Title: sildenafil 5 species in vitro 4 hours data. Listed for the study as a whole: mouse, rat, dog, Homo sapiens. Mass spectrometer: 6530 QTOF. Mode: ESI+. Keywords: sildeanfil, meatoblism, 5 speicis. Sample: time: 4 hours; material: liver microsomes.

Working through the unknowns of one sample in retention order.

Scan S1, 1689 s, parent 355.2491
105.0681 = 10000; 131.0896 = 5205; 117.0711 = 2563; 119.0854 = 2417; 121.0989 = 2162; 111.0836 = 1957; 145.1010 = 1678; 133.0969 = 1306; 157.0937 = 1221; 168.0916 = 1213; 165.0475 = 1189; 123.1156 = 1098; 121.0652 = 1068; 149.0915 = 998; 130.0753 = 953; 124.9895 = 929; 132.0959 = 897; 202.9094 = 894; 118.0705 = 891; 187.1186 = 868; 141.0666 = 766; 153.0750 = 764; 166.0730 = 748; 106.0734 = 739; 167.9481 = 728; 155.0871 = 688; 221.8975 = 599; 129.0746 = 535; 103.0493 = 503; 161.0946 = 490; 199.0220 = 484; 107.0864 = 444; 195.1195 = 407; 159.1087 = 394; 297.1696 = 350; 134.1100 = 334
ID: Tentative composition C20H35O5+. Much of the strong signal is not assigned to this ion.

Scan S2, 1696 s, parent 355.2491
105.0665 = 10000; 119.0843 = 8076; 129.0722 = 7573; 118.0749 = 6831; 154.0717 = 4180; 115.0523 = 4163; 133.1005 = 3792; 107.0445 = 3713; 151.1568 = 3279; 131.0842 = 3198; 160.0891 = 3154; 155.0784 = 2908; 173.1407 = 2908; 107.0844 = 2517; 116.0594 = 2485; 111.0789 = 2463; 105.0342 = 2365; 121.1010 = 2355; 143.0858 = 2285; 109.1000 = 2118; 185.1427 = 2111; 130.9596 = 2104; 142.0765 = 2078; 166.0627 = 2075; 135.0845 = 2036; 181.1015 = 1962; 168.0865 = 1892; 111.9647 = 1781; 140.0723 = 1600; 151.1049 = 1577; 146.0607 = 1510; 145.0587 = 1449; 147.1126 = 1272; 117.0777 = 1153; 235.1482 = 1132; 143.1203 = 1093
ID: Tentative composition C20H35O5+. Much of the strong signal is not assigned to this ion.

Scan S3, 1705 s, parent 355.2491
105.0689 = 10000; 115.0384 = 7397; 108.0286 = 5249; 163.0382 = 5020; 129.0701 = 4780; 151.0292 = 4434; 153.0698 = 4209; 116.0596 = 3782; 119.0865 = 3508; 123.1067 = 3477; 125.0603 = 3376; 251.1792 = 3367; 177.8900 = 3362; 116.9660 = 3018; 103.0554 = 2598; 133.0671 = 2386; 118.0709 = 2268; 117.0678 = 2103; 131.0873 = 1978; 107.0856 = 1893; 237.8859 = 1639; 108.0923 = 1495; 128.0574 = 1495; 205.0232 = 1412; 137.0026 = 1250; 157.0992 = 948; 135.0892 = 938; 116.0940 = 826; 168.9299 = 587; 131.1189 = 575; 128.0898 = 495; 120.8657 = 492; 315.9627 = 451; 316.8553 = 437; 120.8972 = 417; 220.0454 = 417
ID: Ion formula C20H35O5+; adduct and structure open. This scan alone may not settle the call.

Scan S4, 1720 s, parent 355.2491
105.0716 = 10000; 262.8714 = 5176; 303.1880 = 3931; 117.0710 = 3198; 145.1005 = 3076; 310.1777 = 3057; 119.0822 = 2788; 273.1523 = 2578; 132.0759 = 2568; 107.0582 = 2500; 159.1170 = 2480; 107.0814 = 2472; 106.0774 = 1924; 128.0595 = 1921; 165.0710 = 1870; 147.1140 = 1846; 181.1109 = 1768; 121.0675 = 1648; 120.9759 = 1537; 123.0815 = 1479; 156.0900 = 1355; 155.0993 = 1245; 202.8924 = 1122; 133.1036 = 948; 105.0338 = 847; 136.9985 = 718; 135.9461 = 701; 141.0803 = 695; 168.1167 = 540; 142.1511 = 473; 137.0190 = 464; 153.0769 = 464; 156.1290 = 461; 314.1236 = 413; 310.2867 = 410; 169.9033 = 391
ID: Ion formula C20H35O5+; adduct and structure open. This scan alone may not settle the call. Much of the strong signal is not assigned to this ion.

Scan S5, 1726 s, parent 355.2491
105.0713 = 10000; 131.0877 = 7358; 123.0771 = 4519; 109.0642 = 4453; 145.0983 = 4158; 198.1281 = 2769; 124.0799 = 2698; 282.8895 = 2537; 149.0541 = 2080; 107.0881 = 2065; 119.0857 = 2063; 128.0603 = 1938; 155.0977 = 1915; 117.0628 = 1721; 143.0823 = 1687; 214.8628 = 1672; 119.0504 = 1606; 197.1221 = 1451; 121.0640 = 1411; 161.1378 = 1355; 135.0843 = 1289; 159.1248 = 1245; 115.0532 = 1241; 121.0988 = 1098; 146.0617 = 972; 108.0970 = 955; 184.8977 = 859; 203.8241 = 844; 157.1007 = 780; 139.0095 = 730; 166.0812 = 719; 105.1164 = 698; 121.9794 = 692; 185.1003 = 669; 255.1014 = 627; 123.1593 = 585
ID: Tentative composition C20H35O5+. Much of the strong signal is not assigned to this ion.

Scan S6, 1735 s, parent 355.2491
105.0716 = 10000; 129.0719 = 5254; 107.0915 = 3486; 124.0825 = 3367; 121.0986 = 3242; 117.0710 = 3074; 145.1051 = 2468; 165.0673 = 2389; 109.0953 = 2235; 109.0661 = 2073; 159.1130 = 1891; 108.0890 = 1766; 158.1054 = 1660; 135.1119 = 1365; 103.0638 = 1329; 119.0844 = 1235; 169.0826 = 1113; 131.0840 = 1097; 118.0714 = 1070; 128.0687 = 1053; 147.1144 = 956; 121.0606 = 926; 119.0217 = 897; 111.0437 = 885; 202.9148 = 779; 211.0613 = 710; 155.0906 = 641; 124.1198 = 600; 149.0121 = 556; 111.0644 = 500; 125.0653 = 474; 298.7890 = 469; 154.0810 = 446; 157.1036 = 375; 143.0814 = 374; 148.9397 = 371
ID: Tentative composition C20H35O5+. This scan alone may not settle the call. Much of the strong signal is not assigned to this ion.

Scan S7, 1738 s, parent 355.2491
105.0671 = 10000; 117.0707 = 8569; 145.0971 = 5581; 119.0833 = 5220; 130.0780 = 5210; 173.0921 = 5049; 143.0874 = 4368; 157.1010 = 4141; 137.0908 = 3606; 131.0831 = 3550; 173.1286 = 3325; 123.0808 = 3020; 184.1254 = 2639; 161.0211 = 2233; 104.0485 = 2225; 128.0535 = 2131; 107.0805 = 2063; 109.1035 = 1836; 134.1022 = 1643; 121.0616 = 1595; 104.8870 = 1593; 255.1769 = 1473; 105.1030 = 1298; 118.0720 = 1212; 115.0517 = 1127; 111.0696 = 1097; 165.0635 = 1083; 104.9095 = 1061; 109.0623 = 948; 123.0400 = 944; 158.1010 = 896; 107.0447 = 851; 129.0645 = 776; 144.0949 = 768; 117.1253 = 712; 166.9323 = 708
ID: Ion formula C20H35O5+; adduct and structure open. Much of the strong signal is not assigned to this ion.

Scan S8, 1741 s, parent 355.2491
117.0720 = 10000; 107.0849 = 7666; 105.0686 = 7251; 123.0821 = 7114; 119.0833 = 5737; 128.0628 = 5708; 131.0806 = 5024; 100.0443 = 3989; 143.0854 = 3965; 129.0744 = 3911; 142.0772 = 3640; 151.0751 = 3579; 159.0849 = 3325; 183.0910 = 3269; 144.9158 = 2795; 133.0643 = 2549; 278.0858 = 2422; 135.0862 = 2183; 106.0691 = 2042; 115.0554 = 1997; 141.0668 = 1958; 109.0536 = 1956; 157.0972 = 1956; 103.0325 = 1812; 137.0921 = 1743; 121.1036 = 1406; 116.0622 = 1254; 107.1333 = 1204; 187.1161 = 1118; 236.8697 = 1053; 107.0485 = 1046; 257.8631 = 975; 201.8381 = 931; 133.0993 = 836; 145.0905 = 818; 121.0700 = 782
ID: Tentative composition C20H35O5+. Much of the strong signal is not assigned to this ion.

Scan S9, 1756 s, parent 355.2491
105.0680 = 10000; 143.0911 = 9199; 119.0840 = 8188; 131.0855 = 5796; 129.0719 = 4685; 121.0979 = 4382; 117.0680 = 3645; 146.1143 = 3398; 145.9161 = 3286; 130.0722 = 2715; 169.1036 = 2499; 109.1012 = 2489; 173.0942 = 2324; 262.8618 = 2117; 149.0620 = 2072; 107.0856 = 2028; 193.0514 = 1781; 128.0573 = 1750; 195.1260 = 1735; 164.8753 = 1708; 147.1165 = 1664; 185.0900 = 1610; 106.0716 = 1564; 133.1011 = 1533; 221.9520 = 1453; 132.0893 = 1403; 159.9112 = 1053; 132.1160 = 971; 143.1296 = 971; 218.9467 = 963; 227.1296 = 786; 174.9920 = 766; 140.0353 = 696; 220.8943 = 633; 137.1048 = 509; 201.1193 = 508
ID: Tentative composition C20H35O5+. Much of the strong signal is not assigned to this ion.

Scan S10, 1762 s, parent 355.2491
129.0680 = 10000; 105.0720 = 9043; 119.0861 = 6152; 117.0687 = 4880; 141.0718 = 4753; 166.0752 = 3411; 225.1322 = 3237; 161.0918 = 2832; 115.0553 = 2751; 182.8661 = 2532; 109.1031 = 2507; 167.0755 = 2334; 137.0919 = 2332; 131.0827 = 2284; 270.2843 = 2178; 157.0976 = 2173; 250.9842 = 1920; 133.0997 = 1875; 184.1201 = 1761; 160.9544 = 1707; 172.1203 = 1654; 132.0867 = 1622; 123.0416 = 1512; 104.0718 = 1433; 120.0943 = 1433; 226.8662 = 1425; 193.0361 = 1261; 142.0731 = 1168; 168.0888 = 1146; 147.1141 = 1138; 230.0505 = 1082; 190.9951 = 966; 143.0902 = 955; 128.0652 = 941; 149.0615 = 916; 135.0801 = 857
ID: Tentative composition C20H35O5+. Much of the strong signal is not assigned to this ion.

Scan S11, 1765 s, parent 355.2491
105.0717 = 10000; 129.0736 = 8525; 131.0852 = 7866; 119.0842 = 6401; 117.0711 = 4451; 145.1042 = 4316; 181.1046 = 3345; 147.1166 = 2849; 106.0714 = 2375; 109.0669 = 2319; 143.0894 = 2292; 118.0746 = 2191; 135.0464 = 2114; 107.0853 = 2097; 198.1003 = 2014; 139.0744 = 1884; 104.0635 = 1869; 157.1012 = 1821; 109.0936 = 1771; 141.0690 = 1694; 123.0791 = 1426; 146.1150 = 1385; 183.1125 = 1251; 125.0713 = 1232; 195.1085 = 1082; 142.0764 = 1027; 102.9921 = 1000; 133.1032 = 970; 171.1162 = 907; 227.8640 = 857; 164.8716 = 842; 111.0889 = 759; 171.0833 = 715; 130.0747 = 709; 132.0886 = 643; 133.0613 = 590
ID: Tentative composition C20H35O5+. Much of the strong signal is not assigned to this ion.

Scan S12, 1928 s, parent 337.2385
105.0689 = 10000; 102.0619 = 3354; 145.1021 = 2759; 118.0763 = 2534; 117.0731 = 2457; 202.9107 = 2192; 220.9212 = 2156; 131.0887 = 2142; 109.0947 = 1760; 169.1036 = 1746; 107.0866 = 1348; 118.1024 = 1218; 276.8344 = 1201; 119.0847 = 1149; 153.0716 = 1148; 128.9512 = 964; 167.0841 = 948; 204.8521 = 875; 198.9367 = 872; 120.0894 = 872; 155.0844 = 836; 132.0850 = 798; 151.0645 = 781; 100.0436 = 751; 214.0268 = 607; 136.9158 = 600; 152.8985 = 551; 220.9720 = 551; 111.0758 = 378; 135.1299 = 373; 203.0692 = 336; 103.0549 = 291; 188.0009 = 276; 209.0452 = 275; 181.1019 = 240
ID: Tentative composition C20H33O4+. Much of the strong signal is not assigned to this ion.

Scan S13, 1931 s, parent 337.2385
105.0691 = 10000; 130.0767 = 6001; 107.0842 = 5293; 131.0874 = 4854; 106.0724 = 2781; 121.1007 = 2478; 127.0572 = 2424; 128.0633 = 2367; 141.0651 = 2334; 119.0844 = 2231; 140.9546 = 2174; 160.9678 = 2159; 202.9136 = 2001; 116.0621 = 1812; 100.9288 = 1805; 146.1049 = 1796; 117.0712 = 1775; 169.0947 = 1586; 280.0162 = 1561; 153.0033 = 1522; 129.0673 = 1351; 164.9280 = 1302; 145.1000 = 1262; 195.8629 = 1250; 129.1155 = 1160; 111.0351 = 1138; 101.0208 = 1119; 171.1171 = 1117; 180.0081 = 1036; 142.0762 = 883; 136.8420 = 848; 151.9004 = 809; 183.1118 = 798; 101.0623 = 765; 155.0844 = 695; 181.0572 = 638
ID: Tentative composition C20H33O4+. Much of the strong signal is not assigned to this ion.

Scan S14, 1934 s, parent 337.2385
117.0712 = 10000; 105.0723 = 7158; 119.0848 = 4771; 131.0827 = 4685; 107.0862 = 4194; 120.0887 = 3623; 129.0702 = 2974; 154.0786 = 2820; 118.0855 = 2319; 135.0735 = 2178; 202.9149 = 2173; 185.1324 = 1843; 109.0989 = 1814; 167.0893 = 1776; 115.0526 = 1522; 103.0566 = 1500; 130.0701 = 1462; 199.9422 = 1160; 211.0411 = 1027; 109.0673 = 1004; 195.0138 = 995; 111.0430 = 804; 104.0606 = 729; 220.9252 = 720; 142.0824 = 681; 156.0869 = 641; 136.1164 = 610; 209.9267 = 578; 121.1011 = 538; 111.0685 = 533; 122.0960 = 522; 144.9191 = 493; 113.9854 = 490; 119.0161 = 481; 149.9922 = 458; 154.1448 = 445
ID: Tentative composition C20H33O4+. Much of the strong signal is not assigned to this ion.

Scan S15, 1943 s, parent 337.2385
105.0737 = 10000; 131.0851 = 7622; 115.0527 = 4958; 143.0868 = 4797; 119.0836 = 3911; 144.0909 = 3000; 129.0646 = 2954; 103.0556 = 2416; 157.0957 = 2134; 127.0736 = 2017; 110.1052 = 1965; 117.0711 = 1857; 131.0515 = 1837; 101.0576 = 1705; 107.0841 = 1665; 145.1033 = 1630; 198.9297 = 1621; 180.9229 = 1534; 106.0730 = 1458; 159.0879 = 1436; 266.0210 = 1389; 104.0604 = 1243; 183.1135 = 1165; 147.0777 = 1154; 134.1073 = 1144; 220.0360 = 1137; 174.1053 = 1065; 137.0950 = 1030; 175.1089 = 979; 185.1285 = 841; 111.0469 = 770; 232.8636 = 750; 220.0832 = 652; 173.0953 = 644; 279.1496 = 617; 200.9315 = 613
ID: Tentative composition C20H33O4+. Much of the strong signal is not assigned to this ion.

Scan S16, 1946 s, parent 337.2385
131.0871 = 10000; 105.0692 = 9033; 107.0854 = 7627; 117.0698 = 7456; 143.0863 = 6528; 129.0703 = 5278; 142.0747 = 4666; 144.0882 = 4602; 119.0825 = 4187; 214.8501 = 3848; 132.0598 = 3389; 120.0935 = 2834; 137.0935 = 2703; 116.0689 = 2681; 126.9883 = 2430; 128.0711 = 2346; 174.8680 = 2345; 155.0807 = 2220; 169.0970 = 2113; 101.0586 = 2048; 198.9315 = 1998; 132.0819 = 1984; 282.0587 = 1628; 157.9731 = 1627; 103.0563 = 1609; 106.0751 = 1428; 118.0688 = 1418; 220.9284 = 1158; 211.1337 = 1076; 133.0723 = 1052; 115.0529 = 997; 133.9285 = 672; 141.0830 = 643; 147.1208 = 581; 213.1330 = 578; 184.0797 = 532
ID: Tentative composition C20H33O4+. Much of the strong signal is not assigned to this ion.
